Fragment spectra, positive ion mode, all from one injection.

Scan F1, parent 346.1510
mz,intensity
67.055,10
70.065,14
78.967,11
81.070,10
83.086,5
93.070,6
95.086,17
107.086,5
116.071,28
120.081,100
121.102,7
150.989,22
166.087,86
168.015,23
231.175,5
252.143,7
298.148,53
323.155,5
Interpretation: Neutral losses: CH4S to 298.148. Formula candidates: C16H28NO3S2+, score 0.73. The first would be C16H27NO3S2 as [M+H]+. Assuming C16H28NO3S2+: main product ions: 298.148 C15H24NO3S+, 231.175 C16H23O+, 168.015 C4H10NO2S2+, 166.087 C9H12NO2+, 150.989 C4H7O2S2+, 121.102 C9H13+, 120.081 C8H10N+, 116.071 C5H10NO2+, 107.086 C8H11+, 95.086 C7H11+, 93.070 C7H9+, 83.086 C6H11+, 81.070 C6H9+, 78.967 CH3S2+, 70.065 C4H8N+, 67.055 C5H7+. Retention time: 6.3 min.

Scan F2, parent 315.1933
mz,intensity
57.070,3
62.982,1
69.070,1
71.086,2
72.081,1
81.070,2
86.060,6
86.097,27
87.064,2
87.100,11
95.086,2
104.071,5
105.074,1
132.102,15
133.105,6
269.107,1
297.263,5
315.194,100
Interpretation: By mass alone: 132.102 C6H14NO2+, 104.071 C4H10NO2+, 95.086 C7H11+, 86.097 C5H12N+, 86.060 C4H8NO+, 81.070 C6H9+, 71.086 C5H11+, 57.070 C4H9+. Often a marker: 86.097 (leucine or isoleucine immonium); isomers are possible. Retention time: 6.7 min.

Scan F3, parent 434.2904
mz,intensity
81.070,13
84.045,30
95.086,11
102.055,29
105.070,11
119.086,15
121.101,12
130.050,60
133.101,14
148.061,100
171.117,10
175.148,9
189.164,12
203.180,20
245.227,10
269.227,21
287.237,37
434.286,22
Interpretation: Likely the lipid FA 20:4 amide of glutamic acid (C25H39NO5, [M+H]+). Confidence 0.79. Retention time: 6.7 min.
Peaks:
  m/z 434.286 C25H40NO5+ (precursor)
  m/z 287.237 C20H31O+ (loss of C5H9NO4)
  m/z 269.227 C20H29+ (loss of C5H11NO5)
  m/z 245.227 C18H29+ (loss of C7H11NO5)
  m/z 203.180 C15H23+
  m/z 189.164 C14H21+
  m/z 175.148 C13H19+
  m/z 171.117 C13H15+
  m/z 148.061 C5H10NO4+
  m/z 133.101 C10H13+
  m/z 130.050 C5H8NO3+
  m/z 121.101 C9H13+
  m/z 119.086 C9H11+
  m/z 105.070 C8H9+
  m/z 102.055 C4H8NO2+
  m/z 95.086 C7H11+
  m/z 84.045 C4H6NO+
  m/z 81.070 C6H9+

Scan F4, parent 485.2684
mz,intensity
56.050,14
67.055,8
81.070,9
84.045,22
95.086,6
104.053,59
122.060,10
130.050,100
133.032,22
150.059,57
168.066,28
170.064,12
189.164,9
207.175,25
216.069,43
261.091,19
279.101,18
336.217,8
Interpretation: By mass alone: 168.066 C8H10NO3+, 130.050 C5H8NO3+, 122.060 C7H8NO+, 95.086 C7H11+, 84.045 C4H6NO+, 81.070 C6H9+, 67.055 C5H7+, 56.050 C3H6N+. Often a marker: 84.045 (glutamate or glutamine fragment); isomers are possible. Formula candidates: C24H41N2O6S+, score 0.36. Retention time: 6.0 min.

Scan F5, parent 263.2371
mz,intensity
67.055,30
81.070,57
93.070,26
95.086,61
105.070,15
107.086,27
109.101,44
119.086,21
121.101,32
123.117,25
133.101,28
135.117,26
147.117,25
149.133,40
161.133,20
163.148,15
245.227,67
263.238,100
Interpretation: The ion is C18H31O+. Class: Fatty Acyls. Confidence 1.00. Retention time: 6.4 min.
Peaks:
  m/z 263.238 C18H31O+ (precursor)
  m/z 245.227 C18H29+ (loss of H2O)
  m/z 163.148 C12H19+ (loss of C6H12O)
  m/z 161.133 C12H17+ (loss of C6H14O)
  m/z 149.133 C11H17+ (loss of C7H14O)
  m/z 147.117 C11H15+ (loss of C7H16O)
  m/z 135.117 C10H15+ (loss of C8H16O)
  m/z 133.101 C10H13+ (loss of C8H18O)
  m/z 123.117 C9H15+ (loss of C9H16O)
  m/z 121.101 C9H13+ (loss of C9H18O)
  m/z 119.086 C9H11+ (loss of C9H20O)
  m/z 109.101 C8H13+ (loss of C10H18O)
  m/z 107.086 C8H11+ (loss of C10H20O)
  m/z 105.070 C8H9+ (loss of C10H22O)
  m/z 95.086 C7H11+ (loss of C11H20O)
  m/z 93.070 C7H9+ (loss of C11H22O)
  m/z 81.070 C6H9+ (loss of C12H22O)
  m/z 67.055 C5H7+ (loss of C13H24O)

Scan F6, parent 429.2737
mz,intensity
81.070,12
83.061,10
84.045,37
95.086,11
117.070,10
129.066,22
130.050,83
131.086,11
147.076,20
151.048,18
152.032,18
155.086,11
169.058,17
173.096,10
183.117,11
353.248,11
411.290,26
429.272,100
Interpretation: Likely the lipid FA 18:3 amide of glutamine (C23H38N2O4, [M+Na]+). This ion alone may not settle the call. Confidence 0.75. Retention time: 6.1 min.
Peaks:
  m/z 429.272 C23H38N2NaO4+ (precursor)
  m/z 183.117 C14H15+
  m/z 173.096 C12H13O+
  m/z 169.058 C5H10N2NaO3+
  m/z 155.086 C12H11+
  m/z 152.032 C5H7NNaO3+
  m/z 151.048 C5H8N2NaO2+
  m/z 147.076 C5H11N2O3+
  m/z 131.086 C10H11+
  m/z 130.050 C5H8NO3+
  m/z 129.066 C5H9N2O2+
  m/z 117.070 C9H9+
  m/z 95.086 C7H11+
  m/z 84.045 C4H6NO+
  m/z 83.061 C4H7N2+
  m/z 81.070 C6H9+

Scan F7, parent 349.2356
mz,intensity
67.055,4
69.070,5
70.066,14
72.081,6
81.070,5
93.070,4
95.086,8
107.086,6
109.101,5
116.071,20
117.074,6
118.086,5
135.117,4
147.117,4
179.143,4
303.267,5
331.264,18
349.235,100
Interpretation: By mass alone: 147.117 C11H15+, 135.117 C10H15+, 118.086 C5H12NO2+, 116.071 C5H10NO2+, 109.101 C8H13+, 107.086 C8H11+, 95.086 C7H11+, 93.070 C7H9+, 81.070 C6H9+, 72.081 C4H10N+, 70.066 C4H8N+, 69.070 C5H9+, 67.055 C5H7+. Often a marker: 70.066 (proline immonium); isomers are possible. Retention time: 6.4 min.

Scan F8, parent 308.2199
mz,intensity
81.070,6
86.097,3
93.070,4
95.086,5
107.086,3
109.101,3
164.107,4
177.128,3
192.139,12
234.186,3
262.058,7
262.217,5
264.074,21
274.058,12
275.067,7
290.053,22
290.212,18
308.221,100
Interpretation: The ion is C16H31NNaO3+. This ion alone may not settle the call. Retention time: 6.1 min.

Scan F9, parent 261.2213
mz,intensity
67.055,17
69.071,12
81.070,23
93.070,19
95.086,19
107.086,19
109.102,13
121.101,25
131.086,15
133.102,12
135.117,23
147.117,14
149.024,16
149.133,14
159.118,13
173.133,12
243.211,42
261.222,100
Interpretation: Neutral losses: H2O to 243.211. By mass alone: 147.117 C11H15+, 135.117 C10H15+, 133.102 C10H13+, 131.086 C10H11+, 121.101 C9H13+, 109.102 C8H13+, 107.086 C8H11+, 95.086 C7H11+, 93.070 C7H9+, 81.070 C6H9+. Retention time: 6.8 min.

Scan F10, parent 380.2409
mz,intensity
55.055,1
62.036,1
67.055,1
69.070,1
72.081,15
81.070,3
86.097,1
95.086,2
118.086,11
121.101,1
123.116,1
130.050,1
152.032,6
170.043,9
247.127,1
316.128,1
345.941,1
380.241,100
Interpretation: Tentatively 2-(tetradecanoylamino)pentanedioic acid, CCCCCCCCCCCCCC(=O)NC(CCC(=O)O)C(=O)O or a related isomer (C19H35NO5, [M+Na]+). Class: Carboxylic acids and derivatives. Confidence 0.69. Retention time: 6.3 min.
Peaks:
  m/z 380.241 C19H35NNaO5+ (precursor)
  m/z 170.043 C5H9NNaO4+
  m/z 152.032 C5H7NNaO3+
  m/z 130.050 C5H8NO3+
  m/z 123.116 C9H15+
  m/z 121.101 C9H13+
  m/z 118.086 C5H12NO2+
  m/z 95.086 C7H11+
  m/z 86.097 C5H12N+
  m/z 81.070 C6H9+
  m/z 72.081 C4H10N+
  m/z 69.070 C5H9+
  m/z 67.055 C5H7+
  m/z 55.055 C4H7+
Candidates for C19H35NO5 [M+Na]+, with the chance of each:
  2-(tetradecanoylamino)pentanedioic acid, CCCCCCCCCCCCCC(=O)NC(CCC(=O)O)C(=O)O 69%
  none of these 31%

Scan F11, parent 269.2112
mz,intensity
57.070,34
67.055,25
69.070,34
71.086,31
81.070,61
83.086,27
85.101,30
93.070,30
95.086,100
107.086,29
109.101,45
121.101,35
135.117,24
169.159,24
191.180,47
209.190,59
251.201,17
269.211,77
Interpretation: Neutral losses: H2O to 251.201, C2H4O2 to 209.190. By mass alone: 169.159 C11H21O+, 135.117 C10H15+, 121.101 C9H13+, 109.101 C8H13+, 107.086 C8H11+, 95.086 C7H11+, 93.070 C7H9+, 85.101 C6H13+, 83.086 C6H11+, 81.070 C6H9+, 71.086 C5H11+, 69.070 C5H9+, 67.055 C5H7+, 57.070 C4H9+. Retention time: 6.7 min.

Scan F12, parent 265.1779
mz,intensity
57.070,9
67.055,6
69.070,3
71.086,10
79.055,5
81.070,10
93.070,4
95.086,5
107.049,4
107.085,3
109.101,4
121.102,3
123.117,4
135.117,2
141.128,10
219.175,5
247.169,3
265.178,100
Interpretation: Ion formula probably C14H26NaO3+. This ion alone may not settle the call. Confidence 0.89. Retention time: 6.3 min.
Peaks:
  m/z 265.178 C14H26NaO3+ (precursor)
  m/z 141.128 C9H17O+ (loss of C5H9NaO2)
  m/z 135.117 C10H15+ (loss of C4H11NaO3)
  m/z 123.117 C9H15+ (loss of C5H11NaO3)
  m/z 121.102 C9H13+ (loss of C5H13NaO3)
  m/z 109.101 C8H13+ (loss of C6H13NaO3)
  m/z 107.085 C8H11+ (loss of C6H15NaO3)
  m/z 107.049 C7H7O+ (loss of C7H19NaO2)
  m/z 95.086 C7H11+ (loss of C7H15NaO3)
  m/z 93.070 C7H9+ (loss of C7H17NaO3)
  m/z 81.070 C6H9+ (loss of C8H17NaO3)
  m/z 79.055 C6H7+ (loss of C8H19NaO3)
  m/z 71.086 C5H11+ (loss of C9H15NaO3)
  m/z 69.070 C5H9+ (loss of C9H17NaO3)
  m/z 67.055 C5H7+ (loss of C9H19NaO3)
  m/z 57.070 C4H9+

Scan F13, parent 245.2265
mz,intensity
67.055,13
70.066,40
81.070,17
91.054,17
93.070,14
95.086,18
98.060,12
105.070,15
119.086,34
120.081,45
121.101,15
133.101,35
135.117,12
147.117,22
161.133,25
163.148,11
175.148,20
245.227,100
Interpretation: By mass alone: 163.148 C12H19+, 161.133 C12H17+, 147.117 C11H15+, 135.117 C10H15+, 133.101 C10H13+, 121.101 C9H13+, 119.086 C9H11+, 105.070 C8H9+, 95.086 C7H11+, 93.070 C7H9+, 91.054 C7H7+, 81.070 C6H9+, 67.055 C5H7+. Often a marker: 91.054 (benzyl or tropylium); isomers are possible. Retention time: 6.5 min.

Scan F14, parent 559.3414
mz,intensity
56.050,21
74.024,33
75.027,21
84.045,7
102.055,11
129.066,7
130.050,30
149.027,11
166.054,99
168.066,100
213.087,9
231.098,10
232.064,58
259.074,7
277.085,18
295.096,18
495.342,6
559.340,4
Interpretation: By mass alone: 168.066 C8H10NO3+, 130.050 C5H8NO3+, 129.066 C5H9N2O2+, 102.055 C4H8NO2+, 84.045 C4H6NO+, 74.024 C2H4NO2+, 56.050 C3H6N+. Formula candidates: C28H51N2O7S+, score 0.18. Retention time: 6.5 min.

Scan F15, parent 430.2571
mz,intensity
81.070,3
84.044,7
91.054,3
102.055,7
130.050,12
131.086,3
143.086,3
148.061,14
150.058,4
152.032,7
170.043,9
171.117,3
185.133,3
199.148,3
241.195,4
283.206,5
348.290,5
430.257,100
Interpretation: C23H37NNaO5+; most likely C23H37NO5 as [M+Na]+. No structure assigned. Class: Carboxylic acids and derivatives. This ion alone may not settle the call. Confidence 0.85. Retention time: 6.4 min.
Peaks:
  m/z 430.257 C23H37NNaO5+ (precursor)
  m/z 283.206 C20H27O+ (loss of C3H10NNaO4)
  m/z 241.195 C18H25+ (loss of C5H12NNaO5)
  m/z 199.148 C15H19+
  m/z 185.133 C14H17+
  m/z 171.117 C13H15+
  m/z 170.043 C5H9NNaO4+
  m/z 152.032 C5H7NNaO3+
  m/z 148.061 C5H10NO4+
  m/z 143.086 C11H11+
  m/z 131.086 C10H11+
  m/z 130.050 C5H8NO3+
  m/z 102.055 C4H8NO2+
  m/z 91.054 C7H7+
  m/z 84.044 C4H6NO+
  m/z 81.070 C6H9+

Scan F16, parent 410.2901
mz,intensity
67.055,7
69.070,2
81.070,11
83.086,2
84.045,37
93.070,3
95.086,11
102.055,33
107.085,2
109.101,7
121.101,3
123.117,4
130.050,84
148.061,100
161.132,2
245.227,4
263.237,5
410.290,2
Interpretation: C23H40NO5+; most likely C23H39NO5 as [M+H]+. No structure assigned. Class: Carboxylic acids and derivatives. Confidence 0.98. Retention time: 6.7 min.
Peaks:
  m/z 410.290 C23H40NO5+ (precursor)
  m/z 263.237 C18H31O+ (loss of C5H9NO4)
  m/z 148.061 C5H10NO4+
  m/z 130.050 C5H8NO3+
  m/z 109.101 C8H13+
  m/z 102.055 C4H8NO2+
  m/z 95.086 C7H11+
  m/z 84.045 C4H6NO+
  m/z 81.070 C6H9+
  m/z 67.055 C5H7+

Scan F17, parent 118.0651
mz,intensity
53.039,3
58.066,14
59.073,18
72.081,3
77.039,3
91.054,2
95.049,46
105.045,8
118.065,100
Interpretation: The ion is C8H8N+. Retention time: 6.2 min.

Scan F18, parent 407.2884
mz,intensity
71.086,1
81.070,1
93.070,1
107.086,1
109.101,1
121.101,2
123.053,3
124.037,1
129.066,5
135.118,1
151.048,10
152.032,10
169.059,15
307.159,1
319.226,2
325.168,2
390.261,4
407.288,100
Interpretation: Likely Gln-C16:0, CCCCCCCCCCCCCCCC(=O)NC(CCC(N)=O)C(=O)O or a close isomer (C21H40N2O4, [M+Na]+). Class: Carboxylic acids and derivatives. Confidence 0.75. Retention time: 6.7 min.
Peaks:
  m/z 407.288 C21H40N2NaO4+ (precursor)
  m/z 390.261 C21H37NNaO4+ (loss of NH3)
  m/z 319.226 C20H31O3+ (loss of CH9N2NaO)
  m/z 169.059 C5H10N2NaO3+
  m/z 152.032 C5H7NNaO3+
  m/z 151.048 C5H8N2NaO2+
  m/z 135.118 C10H15+
  m/z 129.066 C5H9N2O2+
  m/z 124.037 C4H7NNaO2+
  m/z 123.053 C4H8N2NaO+
  m/z 121.101 C9H13+
  m/z 109.101 C8H13+
  m/z 107.086 C8H11+
  m/z 93.070 C7H9+
  m/z 81.070 C6H9+
  m/z 71.086 C5H11+
Candidates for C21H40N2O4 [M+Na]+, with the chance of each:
  Gln-C16:0, CCCCCCCCCCCCCCCC(=O)NC(CCC(N)=O)C(=O)O 75%
  none of these 25%

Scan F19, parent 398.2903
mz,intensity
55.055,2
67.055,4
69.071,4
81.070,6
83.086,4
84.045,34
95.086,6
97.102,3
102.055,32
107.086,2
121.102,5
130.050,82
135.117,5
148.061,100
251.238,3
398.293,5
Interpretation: A weak lead: FA 17:1 amide of glutamic acid, C22H39NO5, [M+H]+. Confidence 0.53. Retention time: 6.8 min.
Peaks:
  m/z 398.293 C22H40NO5+ (precursor)
  m/z 148.061 C5H10NO4+
  m/z 135.117 C10H15+
  m/z 130.050 C5H8NO3+
  m/z 121.102 C9H13+
  m/z 102.055 C4H8NO2+
  m/z 95.086 C7H11+
  m/z 84.045 C4H6NO+
  m/z 83.086 C6H11+
  m/z 81.070 C6H9+
  m/z 69.071 C5H9+
  m/z 67.055 C5H7+

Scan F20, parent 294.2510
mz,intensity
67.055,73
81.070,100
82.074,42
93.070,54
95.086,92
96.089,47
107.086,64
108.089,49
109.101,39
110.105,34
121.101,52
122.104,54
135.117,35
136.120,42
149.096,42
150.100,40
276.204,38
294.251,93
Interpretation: A weak lead: FA 18:3 methyl ester, C19H32O2, [M+H]+. What was isolated is the M+1 isotope of that ion. Confidence 0.59. Retention time: 6.7 min.

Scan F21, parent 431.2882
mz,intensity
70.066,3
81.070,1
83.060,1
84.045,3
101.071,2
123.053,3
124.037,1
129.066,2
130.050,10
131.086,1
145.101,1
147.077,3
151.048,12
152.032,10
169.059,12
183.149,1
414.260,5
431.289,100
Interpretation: A weak lead: FA 18:2 amide of glutamine, C23H40N2O4, [M+Na]+. Confidence 0.64. Retention time: 6.5 min.
Peaks:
  m/z 431.289 C23H40N2NaO4+ (precursor)
  m/z 183.149 C10H19N2O+
  m/z 169.059 C5H10N2NaO3+
  m/z 152.032 C5H7NNaO3+
  m/z 151.048 C5H8N2NaO2+
  m/z 147.077 C5H11N2O3+
  m/z 145.101 C11H13+
  m/z 131.086 C10H11+
  m/z 130.050 C5H8NO3+
  m/z 129.066 C5H9N2O2+
  m/z 124.037 C4H7NNaO2+
  m/z 123.053 C4H8N2NaO+
  m/z 101.071 C4H9N2O+
  m/z 84.045 C4H6NO+
  m/z 83.060 C4H7N2+
  m/z 81.070 C6H9+
  m/z 70.066 C4H8N+

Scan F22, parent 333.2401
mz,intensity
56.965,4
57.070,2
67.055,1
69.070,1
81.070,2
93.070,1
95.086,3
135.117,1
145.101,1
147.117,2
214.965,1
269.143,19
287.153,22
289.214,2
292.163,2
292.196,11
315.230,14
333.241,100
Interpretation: Ion formula probably C19H34NaO3+. This ion alone may not settle the call. Retention time: 6.7 min.

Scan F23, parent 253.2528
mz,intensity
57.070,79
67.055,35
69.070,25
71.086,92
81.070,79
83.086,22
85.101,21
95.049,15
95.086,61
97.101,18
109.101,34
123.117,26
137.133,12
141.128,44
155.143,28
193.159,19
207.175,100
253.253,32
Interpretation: The ion is C17H33O+. Class: Fatty Acyls. Confidence 1.00. Retention time: 6.0 min.
Peaks:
  m/z 253.253 C17H33O+ (precursor)
  m/z 155.143 C10H19O+ (loss of C7H14)
  m/z 141.128 C9H17O+ (loss of C8H16)
  m/z 137.133 C10H17+ (loss of C7H16O)
  m/z 123.117 C9H15+ (loss of C8H18O)
  m/z 109.101 C8H13+ (loss of C9H20O)
  m/z 97.101 C7H13+ (loss of C10H20O)
  m/z 95.086 C7H11+ (loss of C10H22O)
  m/z 85.101 C6H13+ (loss of C11H20O)
  m/z 83.086 C6H11+ (loss of C11H22O)
  m/z 81.070 C6H9+ (loss of C11H24O)
  m/z 71.086 C5H11+ (loss of C12H22O)
  m/z 69.070 C5H9+ (loss of C12H24O)
  m/z 67.055 C5H7+ (loss of C12H26O)
  m/z 57.070 C4H9+ (loss of C13H24O)

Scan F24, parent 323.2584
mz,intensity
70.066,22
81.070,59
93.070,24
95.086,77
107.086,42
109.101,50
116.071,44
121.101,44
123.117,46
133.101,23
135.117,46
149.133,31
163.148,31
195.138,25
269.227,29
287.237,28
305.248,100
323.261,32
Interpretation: Neutral losses: H2O to 305.248, 2 H2O to 287.237, 3 H2O to 269.227. By mass alone: 163.148 C12H19+, 149.133 C11H17+, 135.117 C10H15+, 133.101 C10H13+, 123.117 C9H15+, 121.101 C9H13+, 116.071 C5H10NO2+, 109.101 C8H13+, 107.086 C8H11+, 95.086 C7H11+, 93.070 C7H9+, 81.070 C6H9+, 70.066 C4H8N+. Often a marker: 70.066 (proline immonium); isomers are possible. Retention time: 6.2 min.

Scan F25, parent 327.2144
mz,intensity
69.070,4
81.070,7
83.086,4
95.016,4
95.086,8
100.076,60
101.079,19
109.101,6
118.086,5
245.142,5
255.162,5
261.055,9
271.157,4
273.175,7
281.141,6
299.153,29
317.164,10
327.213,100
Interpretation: By mass alone: 118.086 C5H12NO2+, 109.101 C8H13+, 100.076 C5H10NO+, 95.086 C7H11+, 83.086 C6H11+, 81.070 C6H9+, 69.070 C5H9+. Retention time: 6.3 min.

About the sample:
Species named by the depositors: Bacteria
Acquired on: Q Exactive
Run details: treatment: iron added; strain: JB182
Title: Cheese culture extracts 20190516
